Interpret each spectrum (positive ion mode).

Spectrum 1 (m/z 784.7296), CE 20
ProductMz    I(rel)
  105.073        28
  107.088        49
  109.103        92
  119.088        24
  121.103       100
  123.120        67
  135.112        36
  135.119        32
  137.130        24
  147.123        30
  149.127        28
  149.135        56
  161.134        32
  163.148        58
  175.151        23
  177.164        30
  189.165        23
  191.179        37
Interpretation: Small ions: 163.148 C12H19+. RT 7.4 min.

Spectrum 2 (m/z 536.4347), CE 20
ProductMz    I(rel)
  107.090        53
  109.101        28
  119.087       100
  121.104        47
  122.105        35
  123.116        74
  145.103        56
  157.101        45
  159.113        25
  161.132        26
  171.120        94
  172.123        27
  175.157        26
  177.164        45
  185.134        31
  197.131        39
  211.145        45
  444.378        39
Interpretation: Small ions: 161.132 C12H17+, 157.101 C12H13+, 123.116 C9H15+, 109.101 C8H13+. RT 7.5 min.

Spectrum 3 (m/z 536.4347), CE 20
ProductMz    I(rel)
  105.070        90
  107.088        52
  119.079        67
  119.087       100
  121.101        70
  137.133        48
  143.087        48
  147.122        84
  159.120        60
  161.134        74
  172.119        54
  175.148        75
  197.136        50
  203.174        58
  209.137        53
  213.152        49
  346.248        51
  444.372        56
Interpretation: Small ions: 172.119 C6H14N5O+, 137.133 C10H17+, 105.070 C8H9+. RT 7.5 min.

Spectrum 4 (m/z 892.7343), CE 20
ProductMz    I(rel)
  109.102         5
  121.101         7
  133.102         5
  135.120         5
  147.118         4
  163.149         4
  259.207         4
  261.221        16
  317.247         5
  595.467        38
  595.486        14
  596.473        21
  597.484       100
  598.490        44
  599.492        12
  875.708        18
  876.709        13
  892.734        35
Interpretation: The ion is C57H98NO6+. A better scan would help confirm this. RT 7.5 min.

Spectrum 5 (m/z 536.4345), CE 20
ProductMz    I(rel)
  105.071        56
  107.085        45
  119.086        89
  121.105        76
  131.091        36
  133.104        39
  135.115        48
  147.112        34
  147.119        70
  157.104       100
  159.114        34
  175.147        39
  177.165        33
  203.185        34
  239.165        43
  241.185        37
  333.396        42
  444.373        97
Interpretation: Small ions: 147.112 C6H15N2O2+, 107.085 C8H11+, 105.071 C8H9+. RT 7.5 min.

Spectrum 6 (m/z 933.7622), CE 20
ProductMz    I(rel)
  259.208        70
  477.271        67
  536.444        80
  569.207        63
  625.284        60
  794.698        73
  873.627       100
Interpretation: The ion is C59H101N2O6+. This ion alone may not settle the call. RT 7.5 min.

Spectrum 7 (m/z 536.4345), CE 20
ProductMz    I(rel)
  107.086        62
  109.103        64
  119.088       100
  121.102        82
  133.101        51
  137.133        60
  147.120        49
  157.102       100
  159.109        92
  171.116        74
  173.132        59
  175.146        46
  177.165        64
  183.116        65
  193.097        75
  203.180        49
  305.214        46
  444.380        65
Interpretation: Small ions: 173.132 C13H17+, 171.116 C13H15+, 157.102 C12H13+, 137.133 C10H17+, 133.101 C10H13+, 107.086 C8H11+. RT 7.5 min.

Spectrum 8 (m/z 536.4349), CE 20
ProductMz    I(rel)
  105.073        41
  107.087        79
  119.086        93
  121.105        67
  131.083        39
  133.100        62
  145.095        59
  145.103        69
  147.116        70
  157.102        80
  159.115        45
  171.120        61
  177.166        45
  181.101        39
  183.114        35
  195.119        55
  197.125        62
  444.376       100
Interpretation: Small ions: 157.102 C12H13+, 147.116 C11H15+, 119.086 C9H11+. RT 7.5 min.

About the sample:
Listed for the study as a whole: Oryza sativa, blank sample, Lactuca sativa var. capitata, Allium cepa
Instrument: Waters Xevo G2 Q-Tof
This injection: organism: Cucumis melo; tissue: leaf, stem; growth med: soil (promix and vermiculite); cultivar: Katsura ooshirouri
Data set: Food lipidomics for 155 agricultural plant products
